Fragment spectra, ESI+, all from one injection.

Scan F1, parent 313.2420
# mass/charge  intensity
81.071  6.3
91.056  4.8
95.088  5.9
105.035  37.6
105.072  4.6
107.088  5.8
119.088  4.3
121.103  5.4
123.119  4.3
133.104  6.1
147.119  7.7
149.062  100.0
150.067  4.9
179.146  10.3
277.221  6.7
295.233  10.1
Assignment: Precursor loses H2O to 295.233. Fragments with one fitting formula: 121.103 C9H13+, 81.071 C6H9+. Eluted at 5.9 min.

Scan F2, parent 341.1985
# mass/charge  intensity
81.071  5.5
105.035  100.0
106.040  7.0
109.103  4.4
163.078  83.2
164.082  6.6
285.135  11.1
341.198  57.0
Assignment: Precursor loses C4H8 to 285.135. Fragments with one fitting formula: 81.071 C6H9+. Eluted at 5.9 min.

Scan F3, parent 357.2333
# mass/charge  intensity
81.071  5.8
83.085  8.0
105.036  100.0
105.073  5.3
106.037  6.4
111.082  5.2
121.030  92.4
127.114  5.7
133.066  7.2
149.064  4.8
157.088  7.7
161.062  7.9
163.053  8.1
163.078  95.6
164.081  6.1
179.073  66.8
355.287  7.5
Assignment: Fragments with one fitting formula: 127.114 C8H15O+, 83.085 C6H11+, 81.071 C6H9+. Eluted at 5.9 min.

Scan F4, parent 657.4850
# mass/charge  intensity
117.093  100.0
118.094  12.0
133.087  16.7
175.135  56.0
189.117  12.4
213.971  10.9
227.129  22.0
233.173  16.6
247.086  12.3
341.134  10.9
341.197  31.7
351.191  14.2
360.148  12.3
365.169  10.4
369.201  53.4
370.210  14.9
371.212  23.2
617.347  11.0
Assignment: No annotation. Eluted at 5.9 min.

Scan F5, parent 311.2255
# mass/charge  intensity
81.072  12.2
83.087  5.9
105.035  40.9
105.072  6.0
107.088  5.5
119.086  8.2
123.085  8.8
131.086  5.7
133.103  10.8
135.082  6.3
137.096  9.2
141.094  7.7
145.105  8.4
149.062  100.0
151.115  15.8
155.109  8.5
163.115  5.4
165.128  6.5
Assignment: The ion is C18H31O4+. A better scan would help confirm this. Much of the strong signal is not assigned to this ion. Eluted at 6.0 min.

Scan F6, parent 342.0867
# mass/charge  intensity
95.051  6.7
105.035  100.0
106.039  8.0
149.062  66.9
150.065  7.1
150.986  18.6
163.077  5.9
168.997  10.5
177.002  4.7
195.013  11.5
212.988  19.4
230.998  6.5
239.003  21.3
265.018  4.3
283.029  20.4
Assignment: No confident match or formula. Eluted at 6.0 min.

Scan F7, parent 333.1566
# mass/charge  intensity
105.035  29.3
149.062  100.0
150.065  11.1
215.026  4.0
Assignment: Ranked ion formulas (unconfirmed): C14H26N2O5P+, score 0.11. Eluted at 6.0 min.

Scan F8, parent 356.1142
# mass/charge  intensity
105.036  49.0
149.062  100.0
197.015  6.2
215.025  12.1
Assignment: Ranked ion formulas (unconfirmed): C18H19N3O3P+, score 0.12. Eluted at 6.1 min.

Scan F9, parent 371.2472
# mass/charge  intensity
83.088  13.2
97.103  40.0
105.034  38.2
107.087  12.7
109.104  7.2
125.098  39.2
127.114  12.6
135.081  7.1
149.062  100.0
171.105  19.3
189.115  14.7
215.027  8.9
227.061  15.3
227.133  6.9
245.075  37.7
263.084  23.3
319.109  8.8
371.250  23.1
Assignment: Fragments with one fitting formula: 127.114 C8H15O+, 125.098 C8H13O+, 107.087 C8H11+, 97.103 C7H13+. Eluted at 6.2 min.

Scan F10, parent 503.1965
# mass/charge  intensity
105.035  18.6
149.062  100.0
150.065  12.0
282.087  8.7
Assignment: Tentative composition C26H31O10+. A better scan would help confirm this. Much of the strong signal is not assigned to this ion. Eluted at 6.2 min.

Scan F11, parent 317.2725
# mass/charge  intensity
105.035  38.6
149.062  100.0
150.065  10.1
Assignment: The ion is C18H37O4+. A better scan would help confirm this. Much of the strong signal is not assigned to this ion. Eluted at 6.3 min.

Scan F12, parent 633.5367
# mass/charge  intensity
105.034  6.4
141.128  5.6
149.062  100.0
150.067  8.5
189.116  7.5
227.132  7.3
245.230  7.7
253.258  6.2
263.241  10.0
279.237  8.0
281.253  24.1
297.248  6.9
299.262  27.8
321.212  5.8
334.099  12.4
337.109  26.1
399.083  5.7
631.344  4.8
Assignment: Tentative composition C36H73O8+. Much of the strong signal is not assigned to this ion. Eluted at 6.3 min.

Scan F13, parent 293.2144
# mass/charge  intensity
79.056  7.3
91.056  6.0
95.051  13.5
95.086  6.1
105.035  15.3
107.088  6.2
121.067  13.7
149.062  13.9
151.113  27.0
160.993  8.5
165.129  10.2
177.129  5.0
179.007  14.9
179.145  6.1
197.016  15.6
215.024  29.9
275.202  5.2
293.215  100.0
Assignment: The ion is C18H29O3+. A better scan would help confirm this. (p = 0.95). Eluted at 6.3 min.
Ranked candidates for C18H28O3 [M+H]+: FA 18:4+1O, CCC=CCC1C(=O)C=CC1CCCCCCCC(=O)O: 0.05; 8-[5-[(E)-hex-1-enyl]furan-2-yl]octanoic acid, CCCCC=Cc1ccc(CCCCCCCC(=O)O)o1: 0.04; other: 0.91
Fragment ions: 293.215: C18H29O3+ precursor; 275.202: C18H27O2+ loss of H2O; 179.145: C12H19O+ loss of C6H10O2; 177.129: C12H17O+ loss of C6H12O2; 165.129: C11H17O+ loss of C7H12O2; 151.113: C10H15O+ loss of C8H14O2; 149.062: C9H9O2+ loss of C9H20O; 107.088: C8H11+ loss of C10H18O3; 105.035: C7H5O+ loss of C11H24O2; 95.086: C7H11+ loss of C11H18O3; 95.051: C6H7O+ loss of C12H22O2; 91.056: C7H7+; 79.056: C6H7+

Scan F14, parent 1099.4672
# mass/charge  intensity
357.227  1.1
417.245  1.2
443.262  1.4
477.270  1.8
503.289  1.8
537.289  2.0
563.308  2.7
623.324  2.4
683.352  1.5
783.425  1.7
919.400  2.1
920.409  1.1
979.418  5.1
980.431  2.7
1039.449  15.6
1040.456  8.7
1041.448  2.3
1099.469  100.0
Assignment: Precursor loses C2H4O2 to 1039.449, C6H12O6 to 919.400. Eluted at 6.3 min.

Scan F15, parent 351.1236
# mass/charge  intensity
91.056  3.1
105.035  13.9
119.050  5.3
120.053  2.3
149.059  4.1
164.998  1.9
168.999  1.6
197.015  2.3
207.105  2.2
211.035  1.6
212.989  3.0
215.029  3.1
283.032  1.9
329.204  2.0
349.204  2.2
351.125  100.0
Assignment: The ion is C21H19O5+. A better scan would help confirm this. (p = 0.92). Eluted at 6.4 min.
Fragment ions: 351.125: C21H19O5+ precursor; 149.059: C9H9O2+; 119.050: C8H7O+; 105.035: C7H5O+; 91.056: C7H7+

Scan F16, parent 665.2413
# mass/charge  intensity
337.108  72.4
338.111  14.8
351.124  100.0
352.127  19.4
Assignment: Ranked ion formulas (unconfirmed): C27H41N2O17+, score 0.11. Eluted at 6.4 min.

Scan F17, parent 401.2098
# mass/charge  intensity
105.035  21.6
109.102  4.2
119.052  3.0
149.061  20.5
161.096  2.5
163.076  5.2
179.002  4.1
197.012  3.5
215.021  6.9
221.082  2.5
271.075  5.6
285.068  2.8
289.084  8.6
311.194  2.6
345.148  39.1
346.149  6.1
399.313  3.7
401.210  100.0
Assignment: Precursor loses C4H8 to 345.148. Fragments with one fitting formula: 109.102 C8H13+. Eluted at 6.4 min.

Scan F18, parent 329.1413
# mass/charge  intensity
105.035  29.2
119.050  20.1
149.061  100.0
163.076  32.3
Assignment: Tentatively 2-(2-benzoyloxyethoxy)ethyl 4-methylbenzoate, Cc1ccc(C(=O)OCCOCCOC(=O)c2ccccc2)cc1 (C19H20O5, [M+H]+). (p = 0.61). Eluted at 6.4 min.
Ranked candidates for C19H20O5 [M+H]+: 2-(2-benzoyloxyethoxy)ethyl 4-methylbenzoate, Cc1ccc(C(=O)OCCOCCOC(=O)c2ccccc2)cc1: 0.61; other: 0.39
Fragment ions: 163.076: C10H11O2+ loss of C9H10O3; 149.061: C9H9O2+ loss of C10H12O3; 119.050: C8H7O+; 105.035: C7H5O+

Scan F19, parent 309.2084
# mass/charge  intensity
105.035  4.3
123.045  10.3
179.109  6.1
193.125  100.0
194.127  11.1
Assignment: Ion C18H29O4+, likely [M+H]+ of C18H28O4; structure open. A better scan would help confirm this. (p = 0.73). Eluted at 6.4 min.
Fragment ions: 193.125: C12H17O2+ loss of C6H12O2; 179.109: C11H15O2+ loss of C7H14O2; 123.045: C7H7O2+ loss of C11H22O2; 105.035: C7H5O+

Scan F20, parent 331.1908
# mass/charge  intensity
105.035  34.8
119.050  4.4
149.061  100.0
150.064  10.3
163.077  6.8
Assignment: Tentatively 2-(2-heptoxyethoxy)ethyl benzoate, CCCCCCCOCCOCCOC(=O)c1ccccc1 (C18H28O4, [M+Na]+). (p = 0.58). Eluted at 6.4 min.
Ranked candidates for C18H28O4 [M+Na]+: 2-(2-heptoxyethoxy)ethyl benzoate, CCCCCCCOCCOCCOC(=O)c1ccccc1: 0.58; other: 0.42
Fragment ions: 163.077: C10H11O2+ loss of C8H17NaO2; 149.061: C9H9O2+ loss of C9H19NaO2; 119.050: C8H7O+; 105.035: C7H5O+

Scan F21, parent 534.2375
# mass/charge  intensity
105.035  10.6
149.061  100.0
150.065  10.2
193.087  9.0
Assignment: Ion C27H36NO10+, likely [M+NH4]+ of C27H32O10; structure open. A better scan would help confirm this. (p = 0.87). Eluted at 6.5 min.
Ranked candidates for C27H32O10 [M+NH4]+: O=C(CCCC(=O)OCCOCCOC(=O)c1ccccc1)OCCOCCOC(=O)c1ccccc1 (in silico): 0.13; CC(CC(=O)OCCOCCOC(=O)c1ccccc1)C(=O)OCCOCCOC(=O)c1ccccc1 (in silico): 0.03; other: 0.84
Fragment ions: 193.087: C11H13O3+; 149.061: C9H9O2+; 105.035: C7H5O+

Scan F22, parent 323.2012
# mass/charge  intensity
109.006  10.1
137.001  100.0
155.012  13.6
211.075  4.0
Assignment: Ion C15H32O5P+, likely [M+H]+ of C15H31O5P; structure open. Likely class: Organic phosphonic acids and derivatives. (p = 0.79). Eluted at 6.5 min.
Ranked candidates for C15H31O5P [M+H]+: butyl 3-dibutoxyphosphorylpropanoate, CCCCOC(=O)CCP(=O)(OCCCC)OCCCC: 0.49; other: 0.51
Fragment ions: 211.075: C7H16O5P+ loss of C8H16; 137.001: C3H6O4P+ loss of C12H26O; 109.006: C2H6O3P+

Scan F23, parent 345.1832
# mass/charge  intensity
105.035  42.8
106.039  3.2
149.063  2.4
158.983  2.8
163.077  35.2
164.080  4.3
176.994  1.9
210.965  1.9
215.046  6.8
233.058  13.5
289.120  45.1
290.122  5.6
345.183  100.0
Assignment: Ion C15H31NaO5P+, likely [M+Na]+ of C15H31O5P; structure open. A better scan would help confirm this. (p = 0.71). Eluted at 6.5 min.
Ranked candidates for C15H31O5P [M+Na]+: butyl 3-dibutoxyphosphorylpropanoate, CCCCOC(=O)CCP(=O)(OCCCC)OCCCC: 0.33; butyl 2-dibutoxyphosphorylpropanoate, CCCCOC(=O)C(C)P(=O)(OCCCC)OCCCC: 0.05; other: 0.62
Fragment ions: 345.183: C15H31NaO5P+ precursor; 289.120: C11H23NaO5P+ loss of C4H8; 215.046: C7H13NaO4P+ loss of C8H18O; 163.077: C10H11O2+ loss of C5H20NaO3P; 105.035: C7H5O+

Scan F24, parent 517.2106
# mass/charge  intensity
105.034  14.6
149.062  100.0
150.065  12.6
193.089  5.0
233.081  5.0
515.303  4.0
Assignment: Tentative composition C27H33O10+. (p = 0.90). Eluted at 6.5 min.
Ranked candidates for C27H32O10 [M+H]+: O=C(CCCC(=O)OCCOCCOC(=O)c1ccccc1)OCCOCCOC(=O)c1ccccc1 (in silico): 0.15; CC(C)(C(=O)OCCOCCOC(=O)c1ccccc1)C(=O)OCCOCCOC(=O)c1ccccc1 (in silico): 0.03; other: 0.82
Fragment ions: 233.081: C13H13O4+; 149.062: C9H9O2+; 105.034: C7H5O+

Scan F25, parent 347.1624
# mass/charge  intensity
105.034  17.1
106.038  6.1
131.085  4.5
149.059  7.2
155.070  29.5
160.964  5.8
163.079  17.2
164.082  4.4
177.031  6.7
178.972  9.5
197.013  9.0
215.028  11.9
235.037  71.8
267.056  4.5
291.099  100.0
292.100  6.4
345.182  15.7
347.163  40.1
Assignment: Tentative composition C14H29NaO6P+. (p = 0.74). Eluted at 6.5 min.
Fragment ions: 347.163: C14H29NaO6P+ precursor; 291.099: C10H21NaO6P+ loss of C4H8; 235.037: C6H13NaO6P+ loss of C8H16; 178.972: C2H5NaO6P+ loss of C12H24; 155.070: C8H11O3+ loss of C6H18NaO3P; 105.034: C7H5O+

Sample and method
Source: Homo sapiens
Mass spectrometer: maXis
Preparation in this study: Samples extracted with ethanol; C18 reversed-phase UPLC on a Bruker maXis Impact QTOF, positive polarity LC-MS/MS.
Material: oral cavity swab
Method: C18 RP-UPLC maXis Impact positive mode
Clinical group: healthy late preterm infant
Repository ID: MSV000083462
